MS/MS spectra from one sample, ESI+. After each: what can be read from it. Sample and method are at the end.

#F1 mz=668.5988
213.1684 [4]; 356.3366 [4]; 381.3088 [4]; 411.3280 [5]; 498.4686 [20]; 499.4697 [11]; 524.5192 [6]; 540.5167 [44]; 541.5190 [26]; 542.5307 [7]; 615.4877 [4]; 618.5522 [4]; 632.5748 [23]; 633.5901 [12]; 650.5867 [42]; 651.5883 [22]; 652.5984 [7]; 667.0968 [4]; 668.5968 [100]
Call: Reads as inorganic or metal-containing ion. (p = 0.80). Eluted at 729 s.

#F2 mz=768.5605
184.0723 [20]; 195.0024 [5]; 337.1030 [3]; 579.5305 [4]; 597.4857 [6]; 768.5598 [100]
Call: A weak lead: SM 37:6;O3, C42H75N2O7P, [M+NH4]+. This scan alone may not settle the call. (p = 0.69). Eluted at 563 s.
Peaks: 579.5305 C37H71O4+; 768.5598 C42H79N3O7P+ precursor

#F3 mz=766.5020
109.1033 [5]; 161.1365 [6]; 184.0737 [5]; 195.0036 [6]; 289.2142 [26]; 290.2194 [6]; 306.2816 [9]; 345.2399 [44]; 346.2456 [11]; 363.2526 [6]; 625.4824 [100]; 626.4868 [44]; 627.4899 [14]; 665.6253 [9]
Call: Best ion formula, uncertain: C42H73NO9P+. (p = 0.77). Eluted at 591 s.
Peaks: 184.0737 C5H15NO4P+; 289.2142 C19H29O2+; 345.2399 C22H33O3+; 363.2526 C22H35O4+; 625.4824 C40H65O5+

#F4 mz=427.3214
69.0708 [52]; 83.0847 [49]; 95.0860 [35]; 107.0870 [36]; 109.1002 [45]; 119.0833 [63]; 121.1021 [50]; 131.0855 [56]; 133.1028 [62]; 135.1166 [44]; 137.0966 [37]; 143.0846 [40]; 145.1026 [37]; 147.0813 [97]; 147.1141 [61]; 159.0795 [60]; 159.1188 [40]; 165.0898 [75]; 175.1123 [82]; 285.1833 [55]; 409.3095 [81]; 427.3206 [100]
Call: Ion formula C28H43O3+; adduct and structure open. (p = 1.00). Eluted at 472 s.
Peaks: 83.0847 C6H11+; 95.0860 C7H11+; 109.1002 C8H13+; 131.0855 C10H11+; 135.1166 C10H15+; 137.0966 C9H13O+; 143.0846 C11H11+; 159.0795 C11H11O+; 165.0898 C10H13O2+; 175.1123 C12H15O+; 285.1833 C19H25O2+; 409.3095 C28H41O2+ (H2O lost); 427.3206 C28H43O3+ precursor

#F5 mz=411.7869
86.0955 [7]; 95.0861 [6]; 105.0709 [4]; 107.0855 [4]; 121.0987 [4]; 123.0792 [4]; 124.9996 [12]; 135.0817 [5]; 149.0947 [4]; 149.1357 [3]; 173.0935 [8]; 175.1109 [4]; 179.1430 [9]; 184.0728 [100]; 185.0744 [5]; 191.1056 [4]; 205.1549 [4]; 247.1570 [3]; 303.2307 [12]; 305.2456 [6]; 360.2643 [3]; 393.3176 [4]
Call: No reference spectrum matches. No confident formula. By mass alone: 95.0861 C7H11+, 86.0955 C5H12N+. Eluted at 555 s.

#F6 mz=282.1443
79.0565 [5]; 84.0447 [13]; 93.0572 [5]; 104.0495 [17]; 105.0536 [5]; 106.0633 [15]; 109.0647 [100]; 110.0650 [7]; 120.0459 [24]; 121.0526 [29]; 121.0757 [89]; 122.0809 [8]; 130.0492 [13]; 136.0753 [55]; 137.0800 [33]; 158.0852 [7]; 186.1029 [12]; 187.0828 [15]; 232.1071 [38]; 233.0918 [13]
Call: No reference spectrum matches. Ranked ion formulas (unconfirmed): C13H20N3O4+ (82% of fragment height). By mass alone: 130.0492 C5H8NO3+, 121.0757 C7H9N2+, 104.0495 C7H6N+, 84.0447 C4H6NO+. Eluted at 46 s.

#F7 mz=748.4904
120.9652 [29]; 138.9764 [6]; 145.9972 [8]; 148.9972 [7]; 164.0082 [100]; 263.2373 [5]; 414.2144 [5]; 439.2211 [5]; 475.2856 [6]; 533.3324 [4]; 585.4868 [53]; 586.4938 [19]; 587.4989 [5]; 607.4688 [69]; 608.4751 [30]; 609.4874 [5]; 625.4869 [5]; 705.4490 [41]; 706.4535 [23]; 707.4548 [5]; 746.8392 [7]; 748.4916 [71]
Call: C40H72NNaO8P+; most likely C40H72NO8P as [M+Na]+. No structure assigned. (p = 0.89). Eluted at 617 s.
Peaks: 145.9972 C2H6NNaO3P+; 148.9972 C2H7NaO4P+; 164.0082 C2H8NNaO4P+; 263.2373 C18H31O+; 414.2144 C22H34NNaO3P+; 705.4490 C38H67NaO8P+ (C2H5N lost); 706.4535 C38H68NaO8P+•; 748.4916 C40H72NNaO8P+ precursor

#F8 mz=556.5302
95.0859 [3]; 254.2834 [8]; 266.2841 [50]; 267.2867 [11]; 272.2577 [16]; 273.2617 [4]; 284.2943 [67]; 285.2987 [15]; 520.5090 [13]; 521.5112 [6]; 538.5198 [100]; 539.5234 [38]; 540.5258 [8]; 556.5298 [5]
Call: Likely the lipid Cer 34:0;O3 (C34H69NO4, [M+H]+). (p = 0.87). Eluted at 676 s.
Peaks: 254.2834 C17H36N+; 266.2841 C18H36N+; 272.2577 C16H34NO2+; 284.2943 C18H38NO+; 520.5090 C34H66NO2+ (2 H2O lost); 538.5198 C34H68NO3+ (H2O lost); 556.5298 C34H70NO4+ precursor

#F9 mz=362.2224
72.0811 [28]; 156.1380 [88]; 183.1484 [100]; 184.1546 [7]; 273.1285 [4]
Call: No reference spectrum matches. Ranked ion formulas (unconfirmed): C23H28N3O+ (79% of fragment height). The first would be C23H27N3O as [M+H]+. Assuming C23H28N3O+: fragment formulas: 183.1484 C10H19N2O+, 156.1380 C9H18NO+, 72.0811 C4H10N+. Eluted at 247 s.

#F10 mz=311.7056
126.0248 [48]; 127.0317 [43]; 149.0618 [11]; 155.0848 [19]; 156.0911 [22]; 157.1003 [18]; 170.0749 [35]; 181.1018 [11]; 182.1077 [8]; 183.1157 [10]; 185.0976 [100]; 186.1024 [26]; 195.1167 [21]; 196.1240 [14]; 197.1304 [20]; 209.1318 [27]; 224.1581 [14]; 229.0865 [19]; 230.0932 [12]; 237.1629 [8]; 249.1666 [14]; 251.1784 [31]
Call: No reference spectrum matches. No confident formula. Eluted at 389 s.

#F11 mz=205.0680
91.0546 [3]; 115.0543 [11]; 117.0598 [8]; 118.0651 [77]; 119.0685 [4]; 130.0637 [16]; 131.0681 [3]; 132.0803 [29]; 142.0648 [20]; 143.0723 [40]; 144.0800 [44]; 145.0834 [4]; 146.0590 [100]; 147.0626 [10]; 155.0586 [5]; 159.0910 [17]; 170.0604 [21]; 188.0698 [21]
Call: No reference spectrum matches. No confident formula. By mass alone: 159.0910 C10H11N2+, 144.0800 C10H10N+, 142.0648 C10H8N+, 132.0803 C9H10N+, 115.0543 C9H7+. Possible markers: 159.0910 (tryptophan immonium). Eluted at 53 s.

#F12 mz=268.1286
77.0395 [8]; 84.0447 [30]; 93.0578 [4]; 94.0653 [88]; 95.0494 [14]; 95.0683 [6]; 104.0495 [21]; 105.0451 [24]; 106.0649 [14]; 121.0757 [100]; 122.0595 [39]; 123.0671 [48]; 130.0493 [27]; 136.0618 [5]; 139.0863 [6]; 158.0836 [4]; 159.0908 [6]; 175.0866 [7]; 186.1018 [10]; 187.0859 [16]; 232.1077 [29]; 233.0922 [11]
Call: [M+H]+ of C12H17N3O4; best candidate, uncertain: Agaritine, NC(CCC(=O)NNc1ccc(CO)cc1)C(=O)O. (p = 0.51). Eluted at 20 s.
Structure candidates for C12H17N3O4 [M+H]+, most likely first: 0.51 Agaritine, NC(CCC(=O)NNc1ccc(CO)cc1)C(=O)O; 0.49 something else
Peaks: 77.0395 C6H5+; 84.0447 C4H6NO+; 94.0653 C6H8N+; 95.0494 C6H7O+; 104.0495 C7H6N+; 105.0451 C6H5N2+; 106.0649 C7H8N+; 121.0757 C7H9N2+; 122.0595 C7H8NO+; 123.0671 C7H9NO+•; 130.0493 C5H8NO3+; 139.0863 C7H11N2O+; 159.0908 C10H11N2+; 175.0866 C10H11N2O+ (C2H7NO3 lost); 186.1018 C11H12N3+ (CH6O4 lost); 187.0859 C11H11N2O+ (CH7NO3 lost); 232.1077 C12H14N3O2+ (2 H2O lost); 233.0922 C12H13N2O3+ (H2O + NH3 lost)

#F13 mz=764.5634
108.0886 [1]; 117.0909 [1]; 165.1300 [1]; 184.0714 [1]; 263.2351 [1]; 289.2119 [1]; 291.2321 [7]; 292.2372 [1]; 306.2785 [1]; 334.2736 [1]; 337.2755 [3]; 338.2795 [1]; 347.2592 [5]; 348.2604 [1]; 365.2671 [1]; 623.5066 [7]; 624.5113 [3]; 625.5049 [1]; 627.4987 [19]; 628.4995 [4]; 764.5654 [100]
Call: Likely the lipid HexCer 36:2;O3 (C42H79NO9, [M+Na]+). Another ion of the same compound would help confirm this. (p = 0.75). Eluted at 629 s.
Peaks: 289.2119 C17H30NaO2+; 291.2321 C19H31O2+; 306.2785 C20H36NO+; 334.2736 C21H36NO2+; 347.2592 C22H35O3+; 623.5066 C34H71O9+; 625.5049 C37H69O7+; 764.5654 C42H79NNaO9+ precursor

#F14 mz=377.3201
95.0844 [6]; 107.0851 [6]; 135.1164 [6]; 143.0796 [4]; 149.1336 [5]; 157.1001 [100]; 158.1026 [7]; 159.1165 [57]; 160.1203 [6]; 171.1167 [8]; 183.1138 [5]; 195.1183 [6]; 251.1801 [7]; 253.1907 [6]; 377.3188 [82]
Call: Best ion formula, uncertain: C28H41+. (p = 0.75). Eluted at 499 s.
Peaks: 95.0844 C7H11+; 107.0851 C8H11+; 135.1164 C10H15+; 157.1001 C12H13+; 159.1165 C12H15+; 171.1167 C13H15+; 251.1801 C19H23+; 377.3188 C28H41+ precursor

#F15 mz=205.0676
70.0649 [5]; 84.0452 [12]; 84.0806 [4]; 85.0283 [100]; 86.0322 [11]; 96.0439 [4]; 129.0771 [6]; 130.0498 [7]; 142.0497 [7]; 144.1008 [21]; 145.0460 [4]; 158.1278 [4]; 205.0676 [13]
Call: Likely Mannitol, OCC(O)C(O)C(O)C(O)CO or a close isomer (C6H14O6, [M+Na]+). (p = 0.85). Eluted at 17 s.
Structure candidates for C6H14O6 [M+Na]+, most likely first: 0.85 Mannitol, OCC(O)C(O)C(O)C(O)CO; 0.15 something else
Peaks: 85.0283 C4H5O2+; 205.0676 C6H14NaO6+ precursor

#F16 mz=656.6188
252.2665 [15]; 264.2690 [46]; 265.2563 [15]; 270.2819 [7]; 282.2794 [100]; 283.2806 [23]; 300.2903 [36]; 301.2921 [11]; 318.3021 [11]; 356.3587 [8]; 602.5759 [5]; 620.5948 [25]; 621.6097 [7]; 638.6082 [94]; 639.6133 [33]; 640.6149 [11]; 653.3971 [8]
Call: A weak lead: Cer 40:0;O4, C40H81NO5, [M+H]+. (p = 0.54). Eluted at 777 s.
Peaks: 252.2665 C17H34N+; 264.2690 C18H34N+; 282.2794 C18H36NO+; 300.2903 C18H38NO2+; 620.5948 C40H78NO3+ (2 H2O lost); 638.6082 C40H80NO4+ (H2O lost)

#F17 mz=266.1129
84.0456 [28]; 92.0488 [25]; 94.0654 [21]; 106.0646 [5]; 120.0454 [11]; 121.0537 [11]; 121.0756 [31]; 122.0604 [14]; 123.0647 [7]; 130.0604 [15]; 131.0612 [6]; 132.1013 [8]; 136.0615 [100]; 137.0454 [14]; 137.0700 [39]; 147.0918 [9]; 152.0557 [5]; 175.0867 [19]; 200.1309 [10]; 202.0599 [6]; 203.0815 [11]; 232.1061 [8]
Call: Best ion formula, uncertain: C12H16N3O4+. (p = 0.52). Eluted at 25 s.
Structure candidates for C12H15N3O4 [M+H]+, most likely first: 0.12 Agaritinal, NC(CCC(=O)NNc1ccc(C=O)cc1)C(=O)O; 0.06 NC(=O)c1ccc(NC(=O)CCC(N)C(=O)O)cc1 (in silico); 0.82 something else
Peaks: 92.0488 C6H6N+; 94.0654 C6H8N+; 106.0646 C7H8N+; 121.0756 C7H9N2+; 122.0604 C7H8NO+; 123.0647 C4H11O4+; 130.0604 C4H8N3O2+; 137.0700 C7H9N2O+; 147.0918 C9H11N2+; 175.0867 C10H11N2O+ (C2H5NO3 lost); 202.0599 C10H8N3O2+ (C2H8O2 lost); 203.0815 C11H11N2O2+ (CH5NO2 lost)

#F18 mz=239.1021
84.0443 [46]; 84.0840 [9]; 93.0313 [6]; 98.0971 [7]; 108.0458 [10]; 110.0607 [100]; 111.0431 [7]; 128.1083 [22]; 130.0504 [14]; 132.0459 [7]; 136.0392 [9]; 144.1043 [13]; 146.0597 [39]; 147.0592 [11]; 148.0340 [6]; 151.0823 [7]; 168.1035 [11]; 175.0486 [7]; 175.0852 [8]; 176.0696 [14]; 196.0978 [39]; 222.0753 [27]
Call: [M+H]+ of C11H14N2O4; a weak lead is gamma-Glutaminyl-4-hydroxybenzene, NC(CCC(=O)Nc1ccc(O)cc1)C(=O)O or something close to it. Class: Carboxylic acids and derivatives. (p = 0.50). Eluted at 24 s.
Structure candidates for C11H14N2O4 [M+H]+, most likely first: 0.42 gamma-Glutaminyl-4-hydroxybenzene, NC(CCC(=O)Nc1ccc(O)cc1)C(=O)O; 0.07 2-amino-5-(2-hydroxyanilino)-5-oxopentanoic acid, NC(CCC(=O)Nc1ccccc1O)C(=O)O; 0.51 something else
Peaks: 84.0443 C4H6NO+; 98.0971 C6H12N+; 110.0607 C6H8NO+; 111.0431 C6H7O2+; 130.0504 C5H8NO3+; 136.0392 C7H6NO2+; 146.0597 C9H8NO+ (C2H7NO3 lost); 175.0852 C10H11N2O+ (CH2O2 + H2O lost); 176.0696 C10H10NO2+ (CH5NO2 lost); 222.0753 C11H12NO4+ (NH3 lost)

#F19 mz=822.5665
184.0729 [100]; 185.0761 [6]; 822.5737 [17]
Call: Likely the lipid PC 38:6;O (C46H80NO9P, [M+H]+). (p = 0.89). Eluted at 555 s.
Peaks: 184.0729 C5H15NO4P+

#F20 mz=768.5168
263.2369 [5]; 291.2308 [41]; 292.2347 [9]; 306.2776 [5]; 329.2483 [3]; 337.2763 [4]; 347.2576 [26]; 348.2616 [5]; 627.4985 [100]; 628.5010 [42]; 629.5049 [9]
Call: Best ion formula, uncertain: C42H75NO9P+. (p = 0.89). Eluted at 622 s.
Peaks: 263.2369 C18H31O+; 291.2308 C19H31O2+; 306.2776 C20H36NO+; 347.2576 C22H35O3+; 627.4985 C40H67O5+

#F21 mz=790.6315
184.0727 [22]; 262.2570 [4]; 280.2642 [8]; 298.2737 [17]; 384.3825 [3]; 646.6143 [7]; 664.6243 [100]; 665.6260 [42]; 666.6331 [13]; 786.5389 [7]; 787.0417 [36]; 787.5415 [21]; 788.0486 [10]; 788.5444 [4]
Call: Best ion formula, uncertain: C44H89NO8P+. This scan alone may not settle the call. (p = 0.90). Eluted at 606 s.
Peaks: 184.0727 C5H15NO4P+; 280.2642 C18H34NO+; 298.2737 C18H36NO2+; 646.6143 C42H80NO3+; 664.6243 C42H82NO4+

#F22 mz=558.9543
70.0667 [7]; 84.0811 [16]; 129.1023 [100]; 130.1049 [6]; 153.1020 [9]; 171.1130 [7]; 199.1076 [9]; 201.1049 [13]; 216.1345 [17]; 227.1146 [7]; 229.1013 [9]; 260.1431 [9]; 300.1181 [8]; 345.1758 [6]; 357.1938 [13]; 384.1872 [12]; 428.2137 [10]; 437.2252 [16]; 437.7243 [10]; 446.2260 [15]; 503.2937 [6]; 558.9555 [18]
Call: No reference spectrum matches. No confident formula. By mass alone: 129.1023 C6H13N2O+, 84.0811 C5H10N+. Possible markers: 84.0811 (lysine or pipecolate immonium). Eluted at 188 s.

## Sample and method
Source given for the study: food metagenome
Instrument: maXis
Run details: material: food; method: C18 reverse phase, positive ESI, maXis Impact HD
Data set: GFOP - Food - Plate1-26;28
Keywords: Food, Global FoodOmics, GFOP, Beverage
Repository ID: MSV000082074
